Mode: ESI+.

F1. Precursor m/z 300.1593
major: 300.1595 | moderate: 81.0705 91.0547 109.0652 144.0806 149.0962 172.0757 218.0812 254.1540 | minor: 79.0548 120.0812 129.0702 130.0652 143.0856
Ion C18H22NO3+, likely [M+H]+ of C18H21NO3; structure open. RT = 555 s.
Peak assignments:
79.0548: C6H7+
81.0705: C6H9+
91.0547: C7H7+
109.0652: C7H9O+
120.0812: C8H10N+
129.0702: C10H9+
130.0652: C9H8N+
143.0856: C11H11+
144.0806: C10H10N+
149.0962: C10H13O+
172.0757: C11H10NO+
218.0812: C12H12NO3+ (loss of C6H10)
254.1540: C17H20NO+ (loss of CH2O2)
300.1595: C18H22NO3+ precursor

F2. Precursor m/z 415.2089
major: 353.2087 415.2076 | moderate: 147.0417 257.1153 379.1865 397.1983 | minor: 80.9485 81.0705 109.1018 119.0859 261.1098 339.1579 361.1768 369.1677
Ion C22H32NaO6+, likely [M+Na]+ of C22H32O6; structure open. RT = 557 s.
Peak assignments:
81.0705: C6H9+
109.1018: C8H13+
119.0859: C9H11+
147.0417: C7H8NaO2+
257.1153: C14H18NaO3+
261.1098: C13H18NaO4+
339.1579: C19H24NaO4+ (loss of C3H8O2)
353.2087: C21H30NaO3+ (loss of CH2O3)
369.1677: C20H26NaO5+ (loss of C2H6O)
397.1983: C22H30NaO5+ (loss of H2O)
415.2076: C22H32NaO6+ precursor

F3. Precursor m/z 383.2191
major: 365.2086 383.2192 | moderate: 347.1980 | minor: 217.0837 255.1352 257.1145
[M+Na]+ of C22H32O4; best candidate, uncertain: Iloprost, CC#CCC(C)C(O)C=CC1C(O)CC2CC(=CCCCC(=O)O)CC21. RT = 565 s.
Peak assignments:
217.0837: C11H14NaO3+
365.2086: C22H30NaO3+ (loss of H2O)
383.2192: C22H32NaO4+ precursor
Candidates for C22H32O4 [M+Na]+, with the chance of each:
Iloprost, CC#CCC(C)C(O)C=CC1C(O)CC2CC(=CCCCC(=O)O)CC21, p=0.67
O=C(O)CCCC=C1CC2CC(O)C(C#CC(O)C3CCCCC3)C2C1, p=0.11
CC#CCC(C)CC=C(O)C1C(O)CC2C=C(CCCCC(=O)O)CC21, p=0.04
O=C(O)CCCC=C1CC2C1CCC(O)C2C#CCC1(O)CCCCC1, p=0.04
not listed, p=0.14

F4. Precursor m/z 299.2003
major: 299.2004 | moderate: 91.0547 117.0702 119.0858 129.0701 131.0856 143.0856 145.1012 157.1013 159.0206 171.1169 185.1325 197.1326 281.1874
Composition C20H27O2+; not identified further. RT = 573 s.
Peak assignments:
91.0547: C7H7+
117.0702: C9H9+
119.0858: C9H11+
129.0701: C10H9+
131.0856: C10H11+
143.0856: C11H11+
145.1012: C11H13+
157.1013: C12H13+
171.1169: C13H15+
185.1325: C14H17+
197.1326: C15H17+
299.2004: C20H27O2+ precursor

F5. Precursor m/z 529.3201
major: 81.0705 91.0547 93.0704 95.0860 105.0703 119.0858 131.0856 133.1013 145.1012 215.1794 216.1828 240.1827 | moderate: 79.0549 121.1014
By mass alone: 145.1012 C11H13+, 133.1013 C10H13+, 131.0856 C10H11+, 121.1014 C9H13+, 119.0858 C9H11+, 105.0703 C8H9+, 95.0860 C7H11+, 93.0704 C7H9+, 91.0547 C7H7+. Often a marker: 91.0547 (benzyl or tropylium); isomers are possible. RT = 578 s

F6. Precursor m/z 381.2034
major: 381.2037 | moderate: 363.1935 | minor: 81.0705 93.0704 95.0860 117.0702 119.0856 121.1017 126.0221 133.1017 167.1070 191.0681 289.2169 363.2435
Ion C22H30NaO4+, likely [M+Na]+ of C22H30O4; structure open. RT = 586 s.
Peak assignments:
81.0705: C6H9+
93.0704: C7H9+
95.0860: C7H11+
117.0702: C9H9+
119.0856: C9H11+
121.1017: C9H13+
133.1017: C10H13+
167.1070: C10H15O2+
191.0681: C9H12NaO3+
289.2169: C19H29O2+ (loss of C3HNaO2)
363.1935: C22H28NaO3+ (loss of H2O)
381.2037: C22H30NaO4+ precursor
Candidates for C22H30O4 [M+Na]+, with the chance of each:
Canrenoic acid, CC12CCC(=O)C=C1C=CC1C2CCC2(C)C1CCC2(O)CCC(=O)O, p=0.10
CCC=CCC=CCC=CCC1C(=O)C=CC1C=CC(O)CCC(=O)O, p=0.04
not listed, p=0.86

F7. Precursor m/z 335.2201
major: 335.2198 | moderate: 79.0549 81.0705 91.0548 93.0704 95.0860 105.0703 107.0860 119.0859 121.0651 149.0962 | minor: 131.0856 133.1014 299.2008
By mass alone: 149.0962 C10H13O+, 133.1014 C10H13+, 131.0856 C10H11+, 121.0651 C8H9O+, 119.0859 C9H11+, 107.0860 C8H11+, 105.0703 C8H9+, 95.0860 C7H11+, 93.0704 C7H9+, 91.0548 C7H7+. Often a marker: 91.0548 (benzyl or tropylium); isomers are possible. RT = 587 s

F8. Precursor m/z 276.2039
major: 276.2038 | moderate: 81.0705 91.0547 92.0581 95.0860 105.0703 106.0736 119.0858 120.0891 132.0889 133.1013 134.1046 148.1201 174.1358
Composition C18H27O2+; not identified further. What was isolated is the M+1 isotope of that ion. RT = 588 s

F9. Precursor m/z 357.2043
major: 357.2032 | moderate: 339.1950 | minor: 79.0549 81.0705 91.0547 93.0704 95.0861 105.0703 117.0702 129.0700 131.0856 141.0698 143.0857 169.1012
Ion C20H30NaO4+, likely [M+Na]+ of C20H30O4; structure open. This ion alone may not settle the call. RT = 591 s.
Peak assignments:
79.0549: C6H7+
81.0705: C6H9+
91.0547: C7H7+
93.0704: C7H9+
95.0861: C7H11+
105.0703: C8H9+
117.0702: C9H9+
129.0700: C10H9+
131.0856: C10H11+
141.0698: C11H9+
143.0857: C11H11+
169.1012: C13H13+
357.2032: C20H30NaO4+ precursor

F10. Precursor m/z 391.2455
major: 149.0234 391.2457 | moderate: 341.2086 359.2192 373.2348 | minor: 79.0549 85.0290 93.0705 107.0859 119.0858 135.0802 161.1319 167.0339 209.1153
Ion C21H36NaO5+, likely [M+Na]+ of C21H36O5; structure open. RT = 595 s.
Peak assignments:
93.0705: C7H9+
119.0858: C9H11+
149.0234: C8H5O3+
167.0339: C8H7O4+
359.2192: C20H32NaO4+ (loss of CH4O)
373.2348: C21H34NaO4+ (loss of H2O)
391.2457: C21H36NaO5+ precursor

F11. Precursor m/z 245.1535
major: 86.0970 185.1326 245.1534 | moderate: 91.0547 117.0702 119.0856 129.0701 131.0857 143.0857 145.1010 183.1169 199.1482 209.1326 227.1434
Losses from the precursor: H2O to 227.1434, 2 H2O to 209.1326, CH2O2 to 199.1482, C2H4O2 to 185.1326. By mass alone: 145.1010 C11H13+, 143.0857 C11H11+, 131.0857 C10H11+, 129.0701 C10H9+, 119.0856 C9H11+, 117.0702 C9H9+, 91.0547 C7H7+. Often a marker: 91.0547 (benzyl or tropylium); isomers are possible. RT = 600 s

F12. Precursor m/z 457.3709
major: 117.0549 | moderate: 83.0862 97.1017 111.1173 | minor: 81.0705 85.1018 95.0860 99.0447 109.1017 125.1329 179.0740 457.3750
Tentative formulas, best first: C27H53O3S+, score 0.85. The first would be C27H52O3S as [M+H]+. Assuming C27H53O3S+: fragments: 179.0740 C7H15O3S+, 117.0549 C5H9O3+, 111.1173 C8H15+, 99.0447 C5H7O2+, 97.1017 C7H13+, 85.1018 C6H13+, 83.0862 C6H11+. RT = 600 s

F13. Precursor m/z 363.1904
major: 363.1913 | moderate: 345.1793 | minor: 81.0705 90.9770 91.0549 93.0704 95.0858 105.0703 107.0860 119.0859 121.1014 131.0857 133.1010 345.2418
By mass alone: 133.1010 C10H13+, 131.0857 C10H11+, 121.1014 C9H13+, 119.0859 C9H11+, 107.0860 C8H11+, 105.0703 C8H9+, 95.0858 C7H11+, 93.0704 C7H9+. RT = 601 s

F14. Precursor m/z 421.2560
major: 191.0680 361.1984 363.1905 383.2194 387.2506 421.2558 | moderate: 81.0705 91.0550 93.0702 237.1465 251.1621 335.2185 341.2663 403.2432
Best ion formula, uncertain: C22H38NaO6+. This ion alone may not settle the call. RT = 606 s

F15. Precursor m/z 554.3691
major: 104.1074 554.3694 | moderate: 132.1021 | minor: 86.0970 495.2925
Tentative formulas, best first: C30H52NO8+, score 0.59. Assuming C30H52NO8+: fragment formulas: 132.1021 C6H14NO2+, 104.1074 C5H14NO+, 86.0970 C5H12N+. RT = 608 s

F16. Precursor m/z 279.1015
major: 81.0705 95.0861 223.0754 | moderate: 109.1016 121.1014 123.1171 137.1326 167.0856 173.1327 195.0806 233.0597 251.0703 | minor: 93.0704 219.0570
Ion C18H15O3+, likely [M+H]+ of C18H14O3; structure open. RT = 612 s.
Peak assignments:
81.0705: C6H9+
93.0704: C7H9+
167.0856: C13H11+
195.0806: C14H11O+ (loss of C4H4O2)
223.0754: C15H11O2+ (loss of C3H4O)
233.0597: C16H9O2+ (loss of C2H6O)
251.0703: C16H11O3+ (loss of C2H4)
Candidates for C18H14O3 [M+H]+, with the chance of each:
2-ethoxy-3-phenylnaphthalene-1,4-dione, CCOC1=C(c2ccccc2)C(=O)c2ccccc2C1=O, p=0.35
2-ethoxy-6-phenylnaphthalene-1,4-dione, CCOC1=CC(=O)c2cc(-c3ccccc3)ccc2C1=O, p=0.05
not listed, p=0.60

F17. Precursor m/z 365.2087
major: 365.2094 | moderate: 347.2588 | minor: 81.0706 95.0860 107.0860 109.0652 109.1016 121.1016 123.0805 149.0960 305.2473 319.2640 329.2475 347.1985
Composition C22H30NaO3+; not identified further. This ion alone may not settle the call. RT = 614 s

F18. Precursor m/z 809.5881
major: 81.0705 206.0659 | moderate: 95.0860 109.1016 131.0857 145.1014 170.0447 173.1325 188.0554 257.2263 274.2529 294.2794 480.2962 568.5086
By mass alone: 173.1325 C13H17+, 145.1014 C11H13+, 131.0857 C10H11+, 109.1016 C8H13+, 95.0860 C7H11+. RT = 623 s

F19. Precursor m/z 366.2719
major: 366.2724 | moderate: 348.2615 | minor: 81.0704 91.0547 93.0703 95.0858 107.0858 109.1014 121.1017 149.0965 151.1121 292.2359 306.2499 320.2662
Composition C22H37O4+; not identified further. What was isolated is the M+1 isotope of that ion. RT = 623 s

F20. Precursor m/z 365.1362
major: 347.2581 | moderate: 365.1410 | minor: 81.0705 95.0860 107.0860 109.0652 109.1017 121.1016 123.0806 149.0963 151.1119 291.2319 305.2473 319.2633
Best ion formula, uncertain: C20H22NaO5+. A better scan would help confirm this. RT = 625 s

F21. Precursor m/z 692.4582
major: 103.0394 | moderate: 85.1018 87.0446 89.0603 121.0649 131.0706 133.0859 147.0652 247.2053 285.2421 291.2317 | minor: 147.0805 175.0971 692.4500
[M+NH4]+ of C35H62O12; a weak lead is CCCCCCCCCc1ccc(OCCOCCOCCOCCOCCOCCOCCOCCOCCOCC(=O)O)cc1 or something close to it. RT = 633 s.
Peak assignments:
85.1018: C6H13+
87.0446: C4H7O2+
89.0603: C4H9O2+
103.0394: C4H7O3+
121.0649: C8H9O+
131.0706: C6H11O3+
133.0859: C6H13O3+
147.0652: C6H11O4+
147.0805: C10H11O+
175.0971: C8H15O4+
247.2053: C17H27O+
285.2421: C17H33O3+
291.2317: C19H31O2+
Candidates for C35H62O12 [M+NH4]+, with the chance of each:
CCCCCCCCCc1ccc(OCCOCCOCCOCCOCCOCCOCCOCCOCCOCC(=O)O)cc1, p=0.27
CCC(C)CCC(CC)c1ccc(OCCOCCOCCOCCOCCOCCOCCOCCOCCOCC(=O)O)cc1, p=0.03
not listed, p=0.70

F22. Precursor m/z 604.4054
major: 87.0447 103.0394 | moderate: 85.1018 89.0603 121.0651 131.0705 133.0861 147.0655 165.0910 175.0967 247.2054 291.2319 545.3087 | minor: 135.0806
[M+NH4]+ of C31H54O10; a weak lead is CCCCCCCCCc1ccc(OCCOCCOCCOCCOCCOCCOCCOCC(=O)O)cc1 or something close to it. RT = 635 s.
Peak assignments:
85.1018: C6H13+
87.0447: C4H7O2+
89.0603: C4H9O2+
103.0394: C4H7O3+
121.0651: C8H9O+
131.0705: C6H11O3+
133.0861: C6H13O3+
135.0806: C9H11O+
147.0655: C6H11O4+
165.0910: C10H13O2+
175.0967: C8H15O4+
247.2054: C17H27O+
291.2319: C19H31O2+
Candidates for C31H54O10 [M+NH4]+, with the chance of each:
CCCCCCCCCc1ccc(OCCOCCOCCOCCOCCOCCOCCOCC(=O)O)cc1, p=0.39
CCC(C)CCC(CC)c1ccc(OCCOCCOCCOCCOCCOCCOCCOCC(=O)O)cc1, p=0.05
CCCCCCC(C)(C)c1ccc(OCCOCCOCCOCCOCCOCCOCCOCC(=O)O)cc1 (in silico), p=0.03
not listed, p=0.53

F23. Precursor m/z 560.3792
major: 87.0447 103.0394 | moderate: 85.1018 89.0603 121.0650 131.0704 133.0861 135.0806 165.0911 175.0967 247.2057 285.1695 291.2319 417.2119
[M+NH4]+ of C29H50O9; a weak lead is CCCCCCCCCc1ccc(OCCOCCOCCOCCOCCOCCOCC(=O)O)cc1 or something close to it. RT = 636 s.
Peak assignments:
85.1018: C6H13+
87.0447: C4H7O2+
89.0603: C4H9O2+
103.0394: C4H7O3+
121.0650: C8H9O+
131.0704: C6H11O3+
133.0861: C6H13O3+
135.0806: C9H11O+
165.0911: C10H13O2+
175.0967: C8H15O4+
247.2057: C17H27O+
285.1695: C15H25O5+
291.2319: C19H31O2+
417.2119: C20H33O9+
Candidates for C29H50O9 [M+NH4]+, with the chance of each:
CCCCCCCCCc1ccc(OCCOCCOCCOCCOCCOCCOCC(=O)O)cc1, p=0.36
CCC(C)CCC(CC)c1ccc(OCCOCCOCCOCCOCCOCCOCC(=O)O)cc1, p=0.08
not listed, p=0.56

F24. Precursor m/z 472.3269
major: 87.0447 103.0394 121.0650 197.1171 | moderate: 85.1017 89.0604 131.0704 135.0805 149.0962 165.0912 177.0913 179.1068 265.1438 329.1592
[M+NH4]+ of C25H42O7; a weak lead is CCCCCCCCCc1ccc(OCCOCCOCCOCCOCC(=O)O)cc1 or something close to it. RT = 638 s.
Peak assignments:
85.1017: C6H13+
87.0447: C4H7O2+
103.0394: C4H7O3+
121.0650: C8H9O+
131.0704: C6H11O3+
135.0805: C9H11O+
149.0962: C10H13O+
165.0912: C10H13O2+
177.0913: C11H13O2+
179.1068: C11H15O2+
197.1171: C11H17O3+
329.1592: C16H25O7+
Candidates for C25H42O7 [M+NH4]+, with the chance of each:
CCCCCCCCCc1ccc(OCCOCCOCCOCCOCC(=O)O)cc1, p=0.21
CCC(C)CCC(CC)c1ccc(OCCOCCOCCOCCOCC(=O)O)cc1, p=0.09
CCCCCCC(C)(C)c1ccc(OCCOCCOCCOCCOCC(=O)O)cc1 (in silico), p=0.05
not listed, p=0.65

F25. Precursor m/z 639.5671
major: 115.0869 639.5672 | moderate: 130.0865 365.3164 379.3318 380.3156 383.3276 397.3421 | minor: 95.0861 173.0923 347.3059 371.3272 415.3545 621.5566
[M+H]+ of C38H74N2O5; a weak lead is 5-amino-2-(7-icosanoyloxytridecanoylamino)pentanoic acid, CCCCCCCCCCCCCCCCCCCC(=O)OC(CCCCCC)CCCCCC(=O)NC(CCCN)C(=O)O or something close to it. Class: Carboxylic acids and derivatives. RT = 645 s.
Peak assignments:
95.0861: C7H11+
115.0869: C5H11N2O+
130.0865: C6H12NO2+
173.0923: C7H13N2O3+
347.3059: C22H39N2O+
365.3164: C22H41N2O2+
371.3272: C21H43N2O3+
379.3318: C23H43N2O2+
380.3156: C23H42NO3+
383.3276: C22H43N2O3+
397.3421: C23H45N2O3+
415.3545: C23H47N2O4+
621.5566: C38H73N2O4+ (loss of H2O)
639.5672: C38H75N2O5+ precursor

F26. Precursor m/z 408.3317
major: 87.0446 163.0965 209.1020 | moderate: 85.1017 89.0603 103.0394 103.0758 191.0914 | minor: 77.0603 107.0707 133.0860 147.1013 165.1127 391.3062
[M+NH4]+ of C21H42O6; a weak lead is 2-[2-[2-(2-tridecoxyethoxy)ethoxy]ethoxy]acetic acid, CCCCCCCCCCCCCOCCOCCOCCOCC(=O)O or something close to it. RT = 649 s.
Peak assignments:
77.0603: C3H9O2+
85.1017: C6H13+
87.0446: C4H7O2+
103.0394: C4H7O3+
103.0758: C5H11O2+
107.0707: C4H11O3+
147.1013: C7H15O3+
163.0965: C7H15O4+
165.1127: C7H17O4+
191.0914: C8H15O5+
209.1020: C8H17O6+
391.3062: C21H43O6+ (loss of NH3)
Candidates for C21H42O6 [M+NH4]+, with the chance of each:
2-[2-[2-(2-tridecoxyethoxy)ethoxy]ethoxy]acetic acid, CCCCCCCCCCCCCOCCOCCOCCOCC(=O)O, p=0.52
tridecyl 2-[2-[2-(2-hydroxyethoxy)ethoxy]ethoxy]acetate, CCCCCCCCCCCCCOC(=O)COCCOCCOCCO, p=0.14
not listed, p=0.34

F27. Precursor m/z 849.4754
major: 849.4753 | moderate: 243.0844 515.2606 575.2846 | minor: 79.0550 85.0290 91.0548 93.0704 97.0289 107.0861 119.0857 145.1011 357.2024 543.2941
By mass alone: 145.1011 C11H13+, 119.0857 C9H11+, 107.0861 C8H11+, 97.0289 C5H5O2+, 93.0704 C7H9+, 91.0548 C7H7+, 85.0290 C4H5O2+. Often a marker: 91.0548 (benzyl or tropylium); isomers are possible. RT = 653 s

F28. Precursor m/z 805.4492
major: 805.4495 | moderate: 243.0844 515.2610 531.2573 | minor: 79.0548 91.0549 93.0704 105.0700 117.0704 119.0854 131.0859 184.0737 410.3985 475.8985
By mass alone: 131.0859 C10H11+, 119.0854 C9H11+, 117.0704 C9H9+, 105.0700 C8H9+, 93.0704 C7H9+, 79.0548 C6H7+. RT = 654 s

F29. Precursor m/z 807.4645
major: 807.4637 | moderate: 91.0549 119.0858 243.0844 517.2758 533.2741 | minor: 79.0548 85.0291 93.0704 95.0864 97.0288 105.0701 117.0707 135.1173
By mass alone: 135.1173 C10H15+, 119.0858 C9H11+, 105.0701 C8H9+, 97.0288 C5H5O2+, 93.0704 C7H9+, 79.0548 C6H7+. RT = 659 s

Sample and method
Organism listed for the study: Lingulodinium
Acquired on: Q Exactive
Setting: coastal pier, red tide bloom
Method: positive mode
Material: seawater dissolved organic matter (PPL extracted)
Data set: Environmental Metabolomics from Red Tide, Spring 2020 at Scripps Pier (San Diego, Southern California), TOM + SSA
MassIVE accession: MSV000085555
